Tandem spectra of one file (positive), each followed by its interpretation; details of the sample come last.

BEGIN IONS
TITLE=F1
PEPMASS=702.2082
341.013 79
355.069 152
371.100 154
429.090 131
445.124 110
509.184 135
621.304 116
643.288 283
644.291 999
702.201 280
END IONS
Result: Likely siloxane background ion. A better scan would help confirm this. (p = 0.93). Retention 281 s.

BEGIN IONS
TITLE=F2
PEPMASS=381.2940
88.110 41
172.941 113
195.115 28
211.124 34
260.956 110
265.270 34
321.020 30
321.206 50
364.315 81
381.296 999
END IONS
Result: Unassigned. Retention 201 s.

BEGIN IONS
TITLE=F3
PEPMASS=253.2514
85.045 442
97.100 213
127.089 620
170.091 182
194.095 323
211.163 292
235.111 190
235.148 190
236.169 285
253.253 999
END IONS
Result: Tentative composition C17H33O+. This spectrum alone may not be enough to confirm it. Much of the strong signal is not assigned to this ion. Retention 190 s.

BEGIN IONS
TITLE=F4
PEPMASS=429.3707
88.118 24
163.110 38
165.090 197 C10H13O2+
177.090 43
219.137 28 C14H19O2+
261.187 20
303.238 22
317.240 25
411.361 46 C29H47O+
429.372 999 C29H49O2+ (precursor)
END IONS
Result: Tentative composition C29H49O2+. (p = 0.89). Retention 425 s.

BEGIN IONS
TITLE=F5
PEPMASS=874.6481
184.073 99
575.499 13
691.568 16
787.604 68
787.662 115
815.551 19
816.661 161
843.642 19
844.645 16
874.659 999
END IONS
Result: Tentatively the lipid PC O-42:5 (C50H92NO7P, [M+Na]+). The selected precursor is its M+2 isotope peak. (p = 0.55). Retention 469 s.

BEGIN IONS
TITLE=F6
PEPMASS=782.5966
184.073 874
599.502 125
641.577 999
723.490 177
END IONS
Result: Tentative composition C45H83NO7P+. The selected precursor is its M+2 isotope peak. (p = 0.65). Retention 477 s.

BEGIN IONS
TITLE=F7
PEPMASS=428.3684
88.112 999 C5H14N+
100.112 77 C6H14N+
102.128 116 C6H16N+
341.274 30
383.339 32
393.374 36
428.371 340 C25H50NO4+ (precursor)
END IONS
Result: Tentative composition C25H50NO4+. (p = 0.64). Retention 207 s.

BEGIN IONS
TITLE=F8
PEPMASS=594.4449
104.109 24
184.073 136 C5H15NO4P+
397.382 214 C29H49+
411.380 11
576.439 56 C31H63NO6P+
592.561 8
594.447 999 C31H65NO7P+ (precursor)
END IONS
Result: Probably PC O-23:0, C31H64NO7P, as [M+H]+. (p = 0.82). Retention 282 s.

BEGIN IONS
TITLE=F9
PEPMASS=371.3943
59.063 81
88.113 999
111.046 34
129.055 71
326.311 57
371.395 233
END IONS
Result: Low-mass fragments fit 129.055 C6H9O3+, 88.113 C5H14N+. Retention 203 s.

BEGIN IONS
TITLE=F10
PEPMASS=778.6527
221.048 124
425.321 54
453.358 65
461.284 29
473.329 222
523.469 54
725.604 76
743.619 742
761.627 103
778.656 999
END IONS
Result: Neutral losses: NH3 to 761.627, H2O + NH3 to 743.619. Retention 521 s.

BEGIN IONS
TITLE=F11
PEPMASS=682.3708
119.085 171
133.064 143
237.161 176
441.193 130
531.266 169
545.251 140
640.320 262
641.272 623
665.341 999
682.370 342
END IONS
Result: Low-mass fragments fit 119.085 C9H11+. Retention 253 s.

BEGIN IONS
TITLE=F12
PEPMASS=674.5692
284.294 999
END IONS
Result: Ranked ion formulas (unconfirmed): C42H76NO5+ (55% of fragment height). Retention 231 s.

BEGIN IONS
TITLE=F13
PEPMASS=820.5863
184.073 999 C5H15NO4P+
637.453 85
761.448 915
762.575 51 C45H81NO6P+
782.563 66
END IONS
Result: Tentative composition C47H83NO8P+. Retention 373 s.

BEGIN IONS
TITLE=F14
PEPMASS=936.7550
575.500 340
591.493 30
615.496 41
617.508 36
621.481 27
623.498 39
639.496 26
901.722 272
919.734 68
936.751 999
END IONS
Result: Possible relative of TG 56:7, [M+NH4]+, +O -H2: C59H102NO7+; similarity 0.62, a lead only. Neutral losses: NH3 to 919.734, H2O + NH3 to 901.722. Retention 544 s.

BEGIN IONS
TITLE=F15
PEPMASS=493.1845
102.128 175
103.132 33
159.079 45 C11H11O+
223.051 208 C11H12O3P+
241.061 34
279.116 25
287.022 29 C11H13O5P2+
335.177 24
437.128 26 C21H27O6P2+
493.189 999 C25H35O6P2+ (precursor)
END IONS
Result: Likely formula C25H34O6P2 ([M+H]+, ion C25H35O6P2+). (p = 0.81). Retention 275 s.
Chance of each structure for C25H34O6P2 [M+H]+: CC(C)(C)c1ccccc1OP1OCC2(CO1)COP(Oc1ccccc1C(C)(C)C)OC2: 0.23; CC(C)(C)c1ccc(OP2OCC3(COP(Oc4ccccc4)OC3)CO2)c(C(C)(C)C)c1 (in silico): 0.13; not listed: 0.64

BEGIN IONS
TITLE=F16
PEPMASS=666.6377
264.267 15 C18H34N+
282.278 16 C18H36NO+
311.294 104 C20H39O2+
318.300 11 C18H40NO3+
337.273 16 C21H37O3+
369.347 24
630.609 15
631.555 60
648.625 186 C42H82NO3+
666.636 999 C42H84NO4+ (precursor)
END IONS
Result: Likely formula C42H83NO4 ([M+H]+, ion C42H84NO4+). Class: Sphingolipids. A better scan would help confirm this. (p = 0.90). Retention 494 s.

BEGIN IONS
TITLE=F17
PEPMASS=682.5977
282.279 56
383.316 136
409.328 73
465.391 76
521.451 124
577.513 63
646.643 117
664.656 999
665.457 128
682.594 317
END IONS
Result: Composition C41H80NO6+; not identified further. Retention 527 s.

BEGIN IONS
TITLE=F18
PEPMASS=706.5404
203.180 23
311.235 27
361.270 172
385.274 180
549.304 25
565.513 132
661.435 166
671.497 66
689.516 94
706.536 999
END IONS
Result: Neutral losses: NH3 to 689.516. Retention 423 s.

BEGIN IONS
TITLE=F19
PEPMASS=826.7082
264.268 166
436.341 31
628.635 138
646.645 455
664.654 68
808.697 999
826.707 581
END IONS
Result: Composition C49H96NO8+; not identified further. Retention 510 s.

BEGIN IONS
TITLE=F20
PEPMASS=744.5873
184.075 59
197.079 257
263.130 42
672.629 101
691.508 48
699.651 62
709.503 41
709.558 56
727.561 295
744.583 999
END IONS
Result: Neutral losses: NH3 to 727.561. Retention 533 s.

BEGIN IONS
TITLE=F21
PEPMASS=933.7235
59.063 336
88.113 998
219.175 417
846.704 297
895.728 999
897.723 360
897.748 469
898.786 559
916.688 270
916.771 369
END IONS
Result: Neutral losses: HCl to 897.748. Low-mass fragments fit 88.113 C5H14N+. Retention 563 s.

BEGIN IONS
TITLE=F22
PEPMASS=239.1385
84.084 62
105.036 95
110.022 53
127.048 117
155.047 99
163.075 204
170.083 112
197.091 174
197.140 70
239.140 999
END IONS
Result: No confident match or formula. Retention 478 s.

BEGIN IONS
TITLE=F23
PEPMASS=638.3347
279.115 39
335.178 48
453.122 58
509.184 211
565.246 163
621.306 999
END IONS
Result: Tentative composition C33H54NO7P2+. Retention 359 s.

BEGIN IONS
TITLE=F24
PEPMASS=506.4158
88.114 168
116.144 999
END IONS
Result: Ranked ion formulas (unconfirmed): C31H56NO4+ (56% of fragment height). Low-mass fragments fit 116.144 C7H18N+. Retention 590 s.

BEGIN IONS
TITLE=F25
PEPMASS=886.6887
277.215 64 C18H29O2+
573.487 71 C37H65O4+
575.500 441 C37H67O4+
587.462 78
589.479 414 C37H65O5+
591.494 63 C44H63+
613.479 381 C39H65O5+
615.496 73 C39H67O5+
851.707 62
869.718 999
END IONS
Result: Tentative composition C57H92NO6+. (p = 0.62). Retention 548 s.

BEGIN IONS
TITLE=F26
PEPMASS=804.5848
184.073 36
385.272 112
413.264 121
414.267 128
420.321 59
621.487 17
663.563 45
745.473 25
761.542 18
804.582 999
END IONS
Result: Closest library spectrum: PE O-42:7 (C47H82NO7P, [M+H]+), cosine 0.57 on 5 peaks; too weak to name it. Retention 465 s.

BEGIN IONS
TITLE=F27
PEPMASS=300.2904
88.112 196
135.117 136 C10H15+
205.194 131 C15H25+
213.183 105
247.243 410 C18H31+
265.213 93
265.254 598 C18H33O+
283.172 390
283.262 999 C18H35O2+
300.290 620 C18H38NO2+ (precursor)
END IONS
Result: Tentatively the lipid FA 18:1 (C18H34O2, [M+NH4]+). (p = 0.51). Retention 200 s.

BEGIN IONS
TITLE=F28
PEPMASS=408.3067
149.023 999 C8H5O3+
167.033 152 C8H7O4+
261.148 36
279.158 107 C16H23O4+
391.283 522 C24H39O4+
END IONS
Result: Likely formula C24H38O4 ([M+NH4]+, ion C24H42NO4+). Class: Benzene and substituted derivatives. (p = 0.87). Retention 244 s.
Chance of each structure for C24H38O4 [M+NH4]+: Bis(2-ethylhexyl) terephthalate, CCCCC(CC)COC(=O)c1ccc(C(=O)OCC(CC)CCCC)cc1: 0.30; bis(2-ethylhexyl) benzene-1,3-dicarboxylate, CCCCC(CC)COC(=O)c1cccc(C(=O)OCC(CC)CCCC)c1: 0.09; dioctyl benzene-1,4-dicarboxylate, CCCCCCCCOC(=O)c1ccc(C(=O)OCCCCCCCC)cc1: 0.06; bis(6-methylheptyl) benzene-1,3-dicarboxylate, CC(C)CCCCCOC(=O)c1cccc(C(=O)OCCCCCC(C)C)c1: 0.04; dioctyl benzene-1,3-dicarboxylate, CCCCCCCCOC(=O)c1cccc(C(=O)OCCCCCCCC)c1: 0.04; not listed: 0.47

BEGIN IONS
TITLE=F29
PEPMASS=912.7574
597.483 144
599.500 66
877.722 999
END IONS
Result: Tentative composition C57H100NO7+. The selected precursor is its M+2 isotope peak. Retention 528 s.

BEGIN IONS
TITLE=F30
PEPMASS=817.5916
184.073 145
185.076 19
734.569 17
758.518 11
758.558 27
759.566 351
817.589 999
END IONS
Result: Probably PC O-40:8, C48H82NO7P, as [M+H]+. The selected precursor is its M+1 isotope peak. (p = 0.72). Retention 396 s.

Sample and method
Source: Rattus norvegicus
Time: 126 week of age
Material: plasma
Treatment: untrained control
Method: RP LC-QTOF
Sex: Male
Strain: low capacity runner (LCR)
Data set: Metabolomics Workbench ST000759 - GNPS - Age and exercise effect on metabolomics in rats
Keywords: Metabolomics Workbench, ST000759, MS analysis
